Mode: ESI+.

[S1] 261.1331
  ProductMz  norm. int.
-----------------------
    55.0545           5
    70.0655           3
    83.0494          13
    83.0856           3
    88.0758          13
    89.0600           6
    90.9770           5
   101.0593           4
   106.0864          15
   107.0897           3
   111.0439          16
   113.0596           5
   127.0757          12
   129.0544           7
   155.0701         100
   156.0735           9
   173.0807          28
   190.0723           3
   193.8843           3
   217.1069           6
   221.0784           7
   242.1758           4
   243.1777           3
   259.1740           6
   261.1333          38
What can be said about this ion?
Reads as magnesium adduct ion (MgC12H19N3O2+). Confidence 0.65. Eluted at 504 s.

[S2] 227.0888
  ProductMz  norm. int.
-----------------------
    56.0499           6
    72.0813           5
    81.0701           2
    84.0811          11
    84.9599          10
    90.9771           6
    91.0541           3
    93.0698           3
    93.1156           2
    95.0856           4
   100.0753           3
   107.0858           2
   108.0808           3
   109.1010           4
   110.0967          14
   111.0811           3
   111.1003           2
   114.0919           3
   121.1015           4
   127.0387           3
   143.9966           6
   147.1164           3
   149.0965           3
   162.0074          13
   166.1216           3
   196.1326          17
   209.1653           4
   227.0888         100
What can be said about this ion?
By mass alone: 111.0811 C7H11O+, 108.0808 C7H10N+, 95.0856 C7H11+, 91.0541 C7H7+, 84.0811 C5H10N+, 81.0701 C6H9+, 56.0499 C3H6N+. Often a marker: 91.0541 (benzyl or tropylium), 84.0811 (lysine or pipecolate immonium); isomers are possible. No confident formula. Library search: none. Eluted at 471 s.

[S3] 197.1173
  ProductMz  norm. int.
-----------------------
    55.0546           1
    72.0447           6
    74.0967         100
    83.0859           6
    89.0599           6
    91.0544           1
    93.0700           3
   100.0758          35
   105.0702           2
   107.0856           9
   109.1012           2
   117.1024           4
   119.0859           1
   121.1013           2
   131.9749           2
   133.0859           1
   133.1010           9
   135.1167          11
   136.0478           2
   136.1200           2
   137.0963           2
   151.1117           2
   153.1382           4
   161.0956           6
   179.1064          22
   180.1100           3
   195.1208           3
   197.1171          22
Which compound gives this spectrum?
The ion is C11H17O3+. Much of the strong signal is not assigned to this ion. Eluted at 499 s.

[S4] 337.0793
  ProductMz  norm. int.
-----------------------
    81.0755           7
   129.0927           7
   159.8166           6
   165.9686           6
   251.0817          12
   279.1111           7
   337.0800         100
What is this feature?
The ion is C13H18KN2O6+. Another ion of the same compound would help confirm this. Eluted at 472 s.

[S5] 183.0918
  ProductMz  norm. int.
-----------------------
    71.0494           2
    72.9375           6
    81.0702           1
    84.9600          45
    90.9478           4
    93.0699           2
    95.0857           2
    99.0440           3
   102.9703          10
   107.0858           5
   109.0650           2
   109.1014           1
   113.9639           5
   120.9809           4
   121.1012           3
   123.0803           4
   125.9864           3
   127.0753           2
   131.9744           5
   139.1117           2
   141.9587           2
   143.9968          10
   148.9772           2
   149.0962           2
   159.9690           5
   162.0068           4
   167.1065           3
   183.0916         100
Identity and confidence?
By mass alone: 121.1012 C9H13+, 107.0858 C8H11+, 95.0857 C7H11+. No confident formula. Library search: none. Eluted at 489 s.

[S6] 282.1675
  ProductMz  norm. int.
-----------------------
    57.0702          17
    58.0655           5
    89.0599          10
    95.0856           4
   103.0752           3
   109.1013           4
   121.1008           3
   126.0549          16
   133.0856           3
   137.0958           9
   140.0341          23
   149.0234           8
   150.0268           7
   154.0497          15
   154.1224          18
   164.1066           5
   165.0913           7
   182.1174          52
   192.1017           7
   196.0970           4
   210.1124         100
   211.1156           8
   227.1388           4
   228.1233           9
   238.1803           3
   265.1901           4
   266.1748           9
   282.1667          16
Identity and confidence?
By mass alone: 89.0599 C4H9O2+, 58.0655 C3H8N+, 57.0702 C4H9+. No confident formula. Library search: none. Eluted at 493 s.

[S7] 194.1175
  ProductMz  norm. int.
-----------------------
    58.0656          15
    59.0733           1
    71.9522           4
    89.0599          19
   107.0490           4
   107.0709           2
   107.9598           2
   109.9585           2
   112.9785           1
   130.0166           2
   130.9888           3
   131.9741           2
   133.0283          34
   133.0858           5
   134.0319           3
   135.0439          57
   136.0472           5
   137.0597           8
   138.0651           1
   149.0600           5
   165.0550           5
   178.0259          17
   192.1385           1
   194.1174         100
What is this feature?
Likely formula C11H15NO2 ([M+H]+, ion C11H16NO2+). Confidence 0.79. Eluted at 471 s.
Assigned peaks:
- 58.0656 C3H8N+
- 107.0490 C7H7O+ loss of C4H9NO
- 135.0439 C8H7O2+ loss of C3H9N
- 137.0597 C8H9O2+ loss of C3H7N
- 149.0600 C9H9O2+ loss of C2H7N
- 194.1174 C11H16NO2+ precursor

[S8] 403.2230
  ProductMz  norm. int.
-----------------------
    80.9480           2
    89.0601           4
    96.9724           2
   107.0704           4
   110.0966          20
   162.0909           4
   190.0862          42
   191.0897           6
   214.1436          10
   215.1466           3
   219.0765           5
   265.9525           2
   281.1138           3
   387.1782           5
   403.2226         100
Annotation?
Likely formula C22H30N2O5 ([M+H]+, ion C22H31N2O5+). Confidence 0.87. Eluted at 481 s.
Assigned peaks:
- 107.0704 C4H11O3+
- 110.0966 C7H12N+
- 162.0909 C10H12NO+
- 190.0862 C11H12NO2+
- 214.1436 C11H20NO3+
- 219.0765 C11H11N2O3+
- 281.1138 C13H17N2O5+
- 403.2226 C22H31N2O5+ precursor

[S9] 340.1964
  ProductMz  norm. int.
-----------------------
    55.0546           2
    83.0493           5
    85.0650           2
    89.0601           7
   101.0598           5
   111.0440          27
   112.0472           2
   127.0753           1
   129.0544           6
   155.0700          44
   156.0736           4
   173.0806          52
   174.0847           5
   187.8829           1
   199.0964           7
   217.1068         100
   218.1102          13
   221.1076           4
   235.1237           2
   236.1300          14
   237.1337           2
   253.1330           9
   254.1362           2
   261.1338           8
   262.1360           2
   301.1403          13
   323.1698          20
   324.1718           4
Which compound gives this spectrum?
Likely formula C14H26O8 ([M+NH4]+, ion C14H30NO8+). Class: Fatty Acyls. Confidence 0.96. Eluted at 503 s.
Structure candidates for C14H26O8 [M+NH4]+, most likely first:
- bis[2-(2-hydroxyethoxy)ethyl] hexanedioate, O=C(CCCCC(=O)OCCOCCO)OCCOCCO (0.46)
- something else (0.54)
Assigned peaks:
- 83.0493 C5H7O+
- 89.0601 C4H9O2+
- 101.0598 C5H9O2+
- 111.0440 C6H7O2+
- 129.0544 C6H9O3+
- 155.0700 C8H11O3+
- 173.0806 C8H13O4+
- 261.1338 C12H21O6+ loss of C2H9NO2
- 323.1698 C14H27O8+ loss of NH3

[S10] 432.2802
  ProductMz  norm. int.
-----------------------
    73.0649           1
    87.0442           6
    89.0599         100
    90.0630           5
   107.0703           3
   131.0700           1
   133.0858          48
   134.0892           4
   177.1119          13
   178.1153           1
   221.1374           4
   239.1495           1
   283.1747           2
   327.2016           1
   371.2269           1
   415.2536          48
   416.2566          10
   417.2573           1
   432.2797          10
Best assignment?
[M+NH4]+ of C18H38O10, probably Nonaethylene glycol, OCCOCCOCCOCCOCCOCCOCCOCCOCCO. Class: Organooxygen compounds. Confidence 0.87. Eluted at 472 s.
Structure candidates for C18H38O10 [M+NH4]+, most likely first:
- Nonaethylene glycol, OCCOCCOCCOCCOCCOCCOCCOCCOCCO (0.87)
- something else (0.13)
Assigned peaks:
- 87.0442 C4H7O2+
- 89.0599 C4H9O2+ (*CCOCCO)
- 133.0858 C6H13O3+ (*CCOCCOCCO)
- 177.1119 C8H17O4+ (*CCOCCOCCOCCO)
- 415.2536 C18H39O10+ loss of NH3
- 432.2797 C18H42NO10+ precursor

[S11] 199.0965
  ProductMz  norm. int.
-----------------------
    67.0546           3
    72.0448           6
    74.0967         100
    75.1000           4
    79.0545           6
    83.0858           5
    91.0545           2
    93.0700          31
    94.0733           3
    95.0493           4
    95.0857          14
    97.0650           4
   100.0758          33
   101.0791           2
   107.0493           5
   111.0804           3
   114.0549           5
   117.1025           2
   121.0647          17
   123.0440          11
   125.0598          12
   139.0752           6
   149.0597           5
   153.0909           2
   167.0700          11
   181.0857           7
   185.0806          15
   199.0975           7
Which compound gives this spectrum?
Ion formula probably C10H15O4+. Eluted at 503 s.

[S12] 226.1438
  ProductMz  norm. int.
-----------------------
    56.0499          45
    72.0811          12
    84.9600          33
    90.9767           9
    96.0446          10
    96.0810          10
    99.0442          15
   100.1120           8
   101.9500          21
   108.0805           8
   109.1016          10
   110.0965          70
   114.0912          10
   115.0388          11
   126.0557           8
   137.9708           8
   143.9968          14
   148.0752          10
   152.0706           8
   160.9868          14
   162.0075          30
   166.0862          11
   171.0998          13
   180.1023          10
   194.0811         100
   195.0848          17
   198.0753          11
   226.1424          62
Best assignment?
Ion formula probably C12H20NO3+. Eluted at 479 s.

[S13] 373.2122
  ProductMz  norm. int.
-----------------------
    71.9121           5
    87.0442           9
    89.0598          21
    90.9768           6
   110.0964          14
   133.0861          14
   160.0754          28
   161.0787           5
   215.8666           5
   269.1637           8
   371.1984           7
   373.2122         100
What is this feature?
Ion formula probably C21H29N2O4+. Confidence 0.59. Eluted at 491 s.
Assigned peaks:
- 87.0442 C4H7O2+
- 110.0964 C7H12N+
- 160.0754 C10H10NO+
- 269.1637 C17H21N2O+
- 373.2122 C21H29N2O4+ precursor

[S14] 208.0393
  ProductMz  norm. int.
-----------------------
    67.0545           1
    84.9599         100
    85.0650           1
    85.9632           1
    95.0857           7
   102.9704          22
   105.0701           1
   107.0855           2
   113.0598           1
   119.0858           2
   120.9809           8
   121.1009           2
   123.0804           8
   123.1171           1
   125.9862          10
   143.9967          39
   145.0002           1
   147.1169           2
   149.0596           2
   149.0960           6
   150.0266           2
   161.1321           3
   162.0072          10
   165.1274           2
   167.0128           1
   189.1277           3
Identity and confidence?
Reads as calcium adduct ion (CaC7H10N3O2+). Confidence 0.80. Eluted at 470 s.

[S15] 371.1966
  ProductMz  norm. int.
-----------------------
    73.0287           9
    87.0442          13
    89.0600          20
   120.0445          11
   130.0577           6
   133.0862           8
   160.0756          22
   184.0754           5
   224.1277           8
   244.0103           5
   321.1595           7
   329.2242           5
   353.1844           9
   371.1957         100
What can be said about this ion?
Ion formula probably C21H27N2O4+. Confidence 0.82. Eluted at 486 s.
Assigned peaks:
- 73.0287 C3H5O2+
- 87.0442 C4H7O2+
- 120.0445 C7H6NO+
- 160.0756 C10H10NO+
- 184.0754 C12H10NO+
- 224.1277 C12H18NO3+
- 321.1595 C20H21N2O2+ loss of CH6O2
- 353.1844 C21H25N2O3+ loss of H2O
- 371.1957 C21H27N2O4+ precursor

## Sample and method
Species: Mitragyna speciosa
Mass spectrometer: Q Exactive Plus
Method: positive mode, Q Exactive Plus
Strain: red vein
Material: leaf
Study: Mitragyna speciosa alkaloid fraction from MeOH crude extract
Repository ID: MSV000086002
